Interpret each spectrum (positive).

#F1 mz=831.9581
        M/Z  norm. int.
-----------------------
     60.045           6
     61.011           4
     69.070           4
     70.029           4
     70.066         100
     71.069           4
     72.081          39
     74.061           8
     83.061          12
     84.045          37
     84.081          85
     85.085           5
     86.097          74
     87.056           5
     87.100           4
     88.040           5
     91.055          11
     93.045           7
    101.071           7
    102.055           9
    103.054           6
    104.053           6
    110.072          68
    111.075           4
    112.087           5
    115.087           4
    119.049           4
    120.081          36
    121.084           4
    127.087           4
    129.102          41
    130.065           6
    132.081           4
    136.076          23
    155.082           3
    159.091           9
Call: Fragments with one fitting formula: 130.065 C9H8N+, 120.081 C8H10N+, 110.072 C5H8N3+, 103.054 C8H7+, 102.055 C4H8NO2+, 101.071 C4H9N2O+, 93.045 C5H5N2+, 91.055 C7H7+, 87.056 C3H7N2O+, 86.097 C5H12N+, 84.081 C5H10N+, 84.045 C4H6NO+, 83.061 C4H7N2+, 74.061 C3H8NO+, 72.081 C4H10N+, 70.066 C4H8N+, 60.045 C2H6NO+. No formula scored well. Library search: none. Retention 361 s.

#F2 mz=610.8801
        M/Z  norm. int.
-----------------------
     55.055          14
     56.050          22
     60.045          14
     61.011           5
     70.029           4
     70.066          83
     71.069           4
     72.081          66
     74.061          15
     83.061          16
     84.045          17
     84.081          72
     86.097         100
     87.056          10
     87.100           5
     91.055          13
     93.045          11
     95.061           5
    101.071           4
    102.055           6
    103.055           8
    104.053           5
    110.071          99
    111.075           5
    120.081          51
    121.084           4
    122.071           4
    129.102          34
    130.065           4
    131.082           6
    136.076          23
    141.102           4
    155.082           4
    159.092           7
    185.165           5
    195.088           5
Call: Fragments with one fitting formula: 159.092 C10H11N2+, 131.082 C5H11N2O2+, 120.081 C8H10N+, 110.071 C5H8N3+, 103.055 C8H7+, 102.055 C4H8NO2+, 95.061 C5H7N2+, 93.045 C5H5N2+, 91.055 C7H7+, 87.056 C3H7N2O+, 86.097 C5H12N+, 84.081 C5H10N+, 84.045 C4H6NO+, 83.061 C4H7N2+, 74.061 C3H8NO+, 72.081 C4H10N+, 70.066 C4H8N+, 60.045 C2H6NO+, 56.050 C3H6N+, 55.055 C4H7+. No formula scored well. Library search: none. Retention 360 s.

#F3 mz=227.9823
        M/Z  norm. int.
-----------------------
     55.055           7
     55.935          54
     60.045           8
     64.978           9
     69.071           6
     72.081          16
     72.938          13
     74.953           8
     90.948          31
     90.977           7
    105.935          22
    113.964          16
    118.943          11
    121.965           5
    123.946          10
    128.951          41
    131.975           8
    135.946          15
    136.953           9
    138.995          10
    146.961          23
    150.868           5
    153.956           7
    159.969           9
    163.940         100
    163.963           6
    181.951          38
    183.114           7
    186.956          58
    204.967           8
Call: Likely inorganic or metal-containing ion. Confidence 0.80. Retention 409 s.

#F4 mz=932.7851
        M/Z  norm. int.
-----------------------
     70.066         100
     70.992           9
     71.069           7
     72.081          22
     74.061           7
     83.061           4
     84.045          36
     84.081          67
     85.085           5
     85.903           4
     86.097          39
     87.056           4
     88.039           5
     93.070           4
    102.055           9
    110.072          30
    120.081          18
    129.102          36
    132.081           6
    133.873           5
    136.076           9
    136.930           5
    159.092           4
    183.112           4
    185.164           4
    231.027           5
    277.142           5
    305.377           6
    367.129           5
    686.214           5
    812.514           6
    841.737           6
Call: Fragments with one fitting formula: 132.081 C9H10N+, 120.081 C8H10N+, 102.055 C4H8NO2+, 86.097 C5H12N+, 84.081 C5H10N+, 84.045 C4H6NO+, 74.061 C3H8NO+, 72.081 C4H10N+, 70.066 C4H8N+. No formula scored well. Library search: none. Retention 370 s.

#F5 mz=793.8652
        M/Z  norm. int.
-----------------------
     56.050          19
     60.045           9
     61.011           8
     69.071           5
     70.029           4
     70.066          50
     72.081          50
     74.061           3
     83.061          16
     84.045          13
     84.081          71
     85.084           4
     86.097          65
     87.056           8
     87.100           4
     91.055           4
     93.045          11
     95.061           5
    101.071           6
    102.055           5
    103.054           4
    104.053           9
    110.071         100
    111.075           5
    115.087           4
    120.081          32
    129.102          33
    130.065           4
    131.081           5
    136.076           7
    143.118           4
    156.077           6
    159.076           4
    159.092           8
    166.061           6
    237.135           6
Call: Fragments with one fitting formula: 159.092 C10H11N2+, 156.077 C6H10N3O2+, 120.081 C8H10N+, 110.071 C5H8N3+, 101.071 C4H9N2O+, 95.061 C5H7N2+, 93.045 C5H5N2+, 87.056 C3H7N2O+, 86.097 C5H12N+, 84.081 C5H10N+, 84.045 C4H6NO+, 83.061 C4H7N2+, 72.081 C4H10N+, 70.066 C4H8N+, 60.045 C2H6NO+, 56.050 C3H6N+. No formula scored well. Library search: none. Retention 358 s.

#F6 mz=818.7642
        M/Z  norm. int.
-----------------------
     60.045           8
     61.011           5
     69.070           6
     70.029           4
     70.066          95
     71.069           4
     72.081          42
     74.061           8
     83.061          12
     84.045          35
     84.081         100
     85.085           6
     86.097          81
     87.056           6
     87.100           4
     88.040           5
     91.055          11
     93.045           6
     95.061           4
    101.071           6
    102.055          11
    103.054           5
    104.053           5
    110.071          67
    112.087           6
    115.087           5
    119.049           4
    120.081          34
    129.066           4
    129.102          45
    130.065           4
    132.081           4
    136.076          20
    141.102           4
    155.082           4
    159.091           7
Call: Fragments with one fitting formula: 159.091 C10H11N2+, 120.081 C8H10N+, 115.087 C5H11N2O+, 112.087 C5H10N3+, 110.071 C5H8N3+, 102.055 C4H8NO2+, 101.071 C4H9N2O+, 93.045 C5H5N2+, 91.055 C7H7+, 88.040 C3H6NO2+, 87.056 C3H7N2O+, 86.097 C5H12N+, 84.081 C5H10N+, 84.045 C4H6NO+, 83.061 C4H7N2+, 74.061 C3H8NO+, 72.081 C4H10N+, 70.066 C4H8N+, 69.070 C5H9+, 60.045 C2H6NO+. No formula scored well. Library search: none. Retention 362 s.

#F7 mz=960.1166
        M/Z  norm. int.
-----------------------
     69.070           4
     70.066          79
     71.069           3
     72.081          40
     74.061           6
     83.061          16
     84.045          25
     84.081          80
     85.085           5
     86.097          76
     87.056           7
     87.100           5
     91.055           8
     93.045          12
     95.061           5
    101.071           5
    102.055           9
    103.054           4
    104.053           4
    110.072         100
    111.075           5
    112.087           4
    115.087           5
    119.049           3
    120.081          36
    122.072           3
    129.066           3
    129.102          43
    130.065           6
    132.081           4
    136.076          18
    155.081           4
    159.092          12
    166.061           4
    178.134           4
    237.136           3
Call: Fragments with one fitting formula: 159.092 C10H11N2+, 130.065 C9H8N+, 120.081 C8H10N+, 110.072 C5H8N3+, 102.055 C4H8NO2+, 101.071 C4H9N2O+, 95.061 C5H7N2+, 93.045 C5H5N2+, 91.055 C7H7+, 87.056 C3H7N2O+, 86.097 C5H12N+, 84.081 C5H10N+, 84.045 C4H6NO+, 83.061 C4H7N2+, 74.061 C3H8NO+, 72.081 C4H10N+, 70.066 C4H8N+. No formula scored well. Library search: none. Retention 359 s.

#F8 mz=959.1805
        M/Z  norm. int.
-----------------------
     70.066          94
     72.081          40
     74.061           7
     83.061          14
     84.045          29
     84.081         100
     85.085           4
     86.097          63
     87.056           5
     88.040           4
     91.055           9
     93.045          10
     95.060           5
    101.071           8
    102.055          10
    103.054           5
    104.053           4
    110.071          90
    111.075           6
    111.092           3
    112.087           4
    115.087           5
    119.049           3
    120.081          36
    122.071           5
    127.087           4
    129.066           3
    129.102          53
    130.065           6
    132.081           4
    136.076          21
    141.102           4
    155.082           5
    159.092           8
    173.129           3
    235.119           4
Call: Fragments with one fitting formula: 159.092 C10H11N2+, 130.065 C9H8N+, 120.081 C8H10N+, 115.087 C5H11N2O+, 110.071 C5H8N3+, 103.054 C8H7+, 102.055 C4H8NO2+, 101.071 C4H9N2O+, 93.045 C5H5N2+, 91.055 C7H7+, 86.097 C5H12N+, 84.081 C5H10N+, 84.045 C4H6NO+, 83.061 C4H7N2+, 74.061 C3H8NO+, 72.081 C4H10N+, 70.066 C4H8N+. No formula scored well. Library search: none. Retention 365 s.

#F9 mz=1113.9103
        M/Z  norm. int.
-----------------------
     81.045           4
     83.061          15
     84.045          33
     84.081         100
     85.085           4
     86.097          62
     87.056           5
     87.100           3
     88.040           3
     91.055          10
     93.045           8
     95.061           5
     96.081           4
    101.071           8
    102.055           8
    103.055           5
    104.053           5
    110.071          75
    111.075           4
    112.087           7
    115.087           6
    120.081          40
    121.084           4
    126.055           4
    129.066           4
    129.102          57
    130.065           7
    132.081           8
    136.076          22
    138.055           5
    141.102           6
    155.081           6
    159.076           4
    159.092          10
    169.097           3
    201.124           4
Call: Fragments with one fitting formula: 159.092 C10H11N2+, 132.081 C9H10N+, 130.065 C9H8N+, 120.081 C8H10N+, 115.087 C5H11N2O+, 112.087 C5H10N3+, 110.071 C5H8N3+, 103.055 C8H7+, 102.055 C4H8NO2+, 101.071 C4H9N2O+, 95.061 C5H7N2+, 93.045 C5H5N2+, 91.055 C7H7+, 87.056 C3H7N2O+, 86.097 C5H12N+, 84.081 C5H10N+, 84.045 C4H6NO+, 83.061 C4H7N2+. No formula scored well. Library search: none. Retention 361 s.

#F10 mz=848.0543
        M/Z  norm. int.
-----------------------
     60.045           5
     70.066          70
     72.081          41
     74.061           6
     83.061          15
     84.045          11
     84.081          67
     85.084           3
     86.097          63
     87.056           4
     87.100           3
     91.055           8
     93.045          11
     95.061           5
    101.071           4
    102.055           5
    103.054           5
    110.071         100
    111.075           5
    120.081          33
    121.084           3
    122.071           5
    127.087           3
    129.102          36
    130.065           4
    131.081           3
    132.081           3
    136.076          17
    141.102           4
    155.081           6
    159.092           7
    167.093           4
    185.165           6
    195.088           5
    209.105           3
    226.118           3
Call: Fragments with one fitting formula: 159.092 C10H11N2+, 122.071 C6H8N3+, 120.081 C8H10N+, 110.071 C5H8N3+, 93.045 C5H5N2+, 91.055 C7H7+, 86.097 C5H12N+, 84.081 C5H10N+, 84.045 C4H6NO+, 83.061 C4H7N2+, 74.061 C3H8NO+, 72.081 C4H10N+, 70.066 C4H8N+, 60.045 C2H6NO+. No formula scored well. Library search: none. Retention 359 s.

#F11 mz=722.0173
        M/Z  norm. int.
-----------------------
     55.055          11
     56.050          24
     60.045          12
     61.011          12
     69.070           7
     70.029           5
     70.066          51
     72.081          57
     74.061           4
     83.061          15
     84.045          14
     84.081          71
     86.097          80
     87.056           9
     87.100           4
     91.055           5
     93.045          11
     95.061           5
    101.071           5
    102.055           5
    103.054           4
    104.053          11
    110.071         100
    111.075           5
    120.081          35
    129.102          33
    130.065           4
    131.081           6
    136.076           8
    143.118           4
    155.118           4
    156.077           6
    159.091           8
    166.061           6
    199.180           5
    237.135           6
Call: Fragments with one fitting formula: 159.091 C10H11N2+, 156.077 C6H10N3O2+, 131.081 C5H11N2O2+, 120.081 C8H10N+, 110.071 C5H8N3+, 102.055 C4H8NO2+, 101.071 C4H9N2O+, 93.045 C5H5N2+, 87.056 C3H7N2O+, 86.097 C5H12N+, 84.081 C5H10N+, 84.045 C4H6NO+, 83.061 C4H7N2+, 72.081 C4H10N+, 70.066 C4H8N+, 69.070 C5H9+, 60.045 C2H6NO+, 56.050 C3H6N+, 55.055 C4H7+. No formula scored well. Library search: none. Retention 362 s.

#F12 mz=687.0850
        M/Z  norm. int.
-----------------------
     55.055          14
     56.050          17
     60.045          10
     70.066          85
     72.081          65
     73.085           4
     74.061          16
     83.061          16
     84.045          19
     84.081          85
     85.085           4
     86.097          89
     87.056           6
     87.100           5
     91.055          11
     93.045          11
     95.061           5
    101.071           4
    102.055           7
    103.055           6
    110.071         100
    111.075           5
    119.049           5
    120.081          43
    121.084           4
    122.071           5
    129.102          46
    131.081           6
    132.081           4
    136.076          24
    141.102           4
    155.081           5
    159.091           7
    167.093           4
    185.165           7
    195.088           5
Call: Fragments with one fitting formula: 159.091 C10H11N2+, 131.081 C5H11N2O2+, 122.071 C6H8N3+, 120.081 C8H10N+, 110.071 C5H8N3+, 103.055 C8H7+, 102.055 C4H8NO2+, 95.061 C5H7N2+, 93.045 C5H5N2+, 91.055 C7H7+, 87.056 C3H7N2O+, 86.097 C5H12N+, 84.081 C5H10N+, 84.045 C4H6NO+, 83.061 C4H7N2+, 74.061 C3H8NO+, 72.081 C4H10N+, 70.066 C4H8N+, 60.045 C2H6NO+, 56.050 C3H6N+, 55.055 C4H7+. Candidate ion formulas, none certain: C17H28N4O23P+ (score 0.16, explains 100%). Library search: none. Retention 364 s.

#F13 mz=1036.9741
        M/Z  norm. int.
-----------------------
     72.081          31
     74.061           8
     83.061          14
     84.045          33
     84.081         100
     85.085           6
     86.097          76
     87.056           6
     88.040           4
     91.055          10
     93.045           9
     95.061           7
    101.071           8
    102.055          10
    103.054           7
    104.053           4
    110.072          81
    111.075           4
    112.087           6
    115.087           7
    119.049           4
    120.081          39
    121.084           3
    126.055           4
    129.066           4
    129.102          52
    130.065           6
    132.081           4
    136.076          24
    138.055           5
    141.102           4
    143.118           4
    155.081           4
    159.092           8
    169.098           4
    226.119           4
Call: Fragments with one fitting formula: 159.092 C10H11N2+, 130.065 C9H8N+, 120.081 C8H10N+, 115.087 C5H11N2O+, 110.072 C5H8N3+, 103.054 C8H7+, 102.055 C4H8NO2+, 101.071 C4H9N2O+, 95.061 C5H7N2+, 93.045 C5H5N2+, 91.055 C7H7+, 87.056 C3H7N2O+, 86.097 C5H12N+, 84.081 C5H10N+, 84.045 C4H6NO+, 83.061 C4H7N2+, 74.061 C3H8NO+, 72.081 C4H10N+. No formula scored well. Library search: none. Retention 361 s.

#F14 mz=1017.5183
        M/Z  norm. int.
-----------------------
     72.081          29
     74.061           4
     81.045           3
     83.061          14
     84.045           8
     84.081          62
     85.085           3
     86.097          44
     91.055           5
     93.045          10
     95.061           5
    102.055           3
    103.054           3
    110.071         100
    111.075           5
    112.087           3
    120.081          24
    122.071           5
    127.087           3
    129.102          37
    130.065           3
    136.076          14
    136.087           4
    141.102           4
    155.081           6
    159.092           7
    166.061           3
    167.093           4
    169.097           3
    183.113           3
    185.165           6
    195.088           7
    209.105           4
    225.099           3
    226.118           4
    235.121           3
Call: Fragments with one fitting formula: 159.092 C10H11N2+, 122.071 C6H8N3+, 120.081 C8H10N+, 110.071 C5H8N3+, 93.045 C5H5N2+, 91.055 C7H7+, 86.097 C5H12N+, 84.081 C5H10N+, 84.045 C4H6NO+, 83.061 C4H7N2+, 72.081 C4H10N+. No formula scored well. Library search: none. Retention 364 s.

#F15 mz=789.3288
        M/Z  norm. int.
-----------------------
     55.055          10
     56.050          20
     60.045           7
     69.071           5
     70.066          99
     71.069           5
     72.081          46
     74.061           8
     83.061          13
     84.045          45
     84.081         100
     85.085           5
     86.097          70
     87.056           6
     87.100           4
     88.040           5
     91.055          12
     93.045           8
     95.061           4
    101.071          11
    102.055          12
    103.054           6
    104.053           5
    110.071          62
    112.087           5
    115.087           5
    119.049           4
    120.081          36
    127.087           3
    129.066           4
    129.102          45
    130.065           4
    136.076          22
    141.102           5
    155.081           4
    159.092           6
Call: Fragments with one fitting formula: 159.092 C10H11N2+, 120.081 C8H10N+, 112.087 C5H10N3+, 110.071 C5H8N3+, 103.054 C8H7+, 102.055 C4H8NO2+, 101.071 C4H9N2O+, 93.045 C5H5N2+, 91.055 C7H7+, 87.056 C3H7N2O+, 86.097 C5H12N+, 84.081 C5H10N+, 84.045 C4H6NO+, 83.061 C4H7N2+, 74.061 C3H8NO+, 72.081 C4H10N+, 70.066 C4H8N+, 69.071 C5H9+, 60.045 C2H6NO+, 56.050 C3H6N+, 55.055 C4H7+. No formula scored well. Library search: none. Retention 365 s.

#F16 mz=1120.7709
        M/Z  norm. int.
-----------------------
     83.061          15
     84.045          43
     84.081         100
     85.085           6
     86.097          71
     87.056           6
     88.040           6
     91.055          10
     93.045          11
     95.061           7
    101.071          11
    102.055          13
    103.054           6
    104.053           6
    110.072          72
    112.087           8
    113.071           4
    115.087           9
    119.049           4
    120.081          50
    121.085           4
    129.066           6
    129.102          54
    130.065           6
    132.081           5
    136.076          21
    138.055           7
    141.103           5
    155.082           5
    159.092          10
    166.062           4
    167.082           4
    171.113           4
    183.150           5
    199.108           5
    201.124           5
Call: Fragments with one fitting formula: 159.092 C10H11N2+, 138.055 C7H8NO2+, 130.065 C9H8N+, 129.066 C5H9N2O2+, 120.081 C8H10N+, 115.087 C5H11N2O+, 110.072 C5H8N3+, 103.054 C8H7+, 102.055 C4H8NO2+, 101.071 C4H9N2O+, 95.061 C5H7N2+, 93.045 C5H5N2+, 91.055 C7H7+, 88.040 C3H6NO2+, 87.056 C3H7N2O+, 86.097 C5H12N+, 84.081 C5H10N+, 84.045 C4H6NO+, 83.061 C4H7N2+. No formula scored well. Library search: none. Retention 360 s.

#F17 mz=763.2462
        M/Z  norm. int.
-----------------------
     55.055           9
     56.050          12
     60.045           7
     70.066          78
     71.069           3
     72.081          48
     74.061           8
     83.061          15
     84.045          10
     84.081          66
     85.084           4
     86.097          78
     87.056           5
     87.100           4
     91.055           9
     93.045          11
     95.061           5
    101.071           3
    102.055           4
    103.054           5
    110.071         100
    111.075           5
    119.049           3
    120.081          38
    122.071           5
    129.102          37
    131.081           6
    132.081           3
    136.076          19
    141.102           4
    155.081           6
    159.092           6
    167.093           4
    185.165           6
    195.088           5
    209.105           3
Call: Fragments with one fitting formula: 159.092 C10H11N2+, 131.081 C5H11N2O2+, 120.081 C8H10N+, 110.071 C5H8N3+, 95.061 C5H7N2+, 93.045 C5H5N2+, 91.055 C7H7+, 86.097 C5H12N+, 84.081 C5H10N+, 84.045 C4H6NO+, 83.061 C4H7N2+, 74.061 C3H8NO+, 72.081 C4H10N+, 70.066 C4H8N+, 60.045 C2H6NO+, 56.050 C3H6N+, 55.055 C4H7+. No formula scored well. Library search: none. Retention 363 s.

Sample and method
Sample origin: Golden Syrian hamster
Mass spectrometer: Q Exactive Plus
Material: spleen
Method: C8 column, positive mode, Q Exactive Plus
Treatment: no antibiotics
Health: infected with Leishmania donovani
Title: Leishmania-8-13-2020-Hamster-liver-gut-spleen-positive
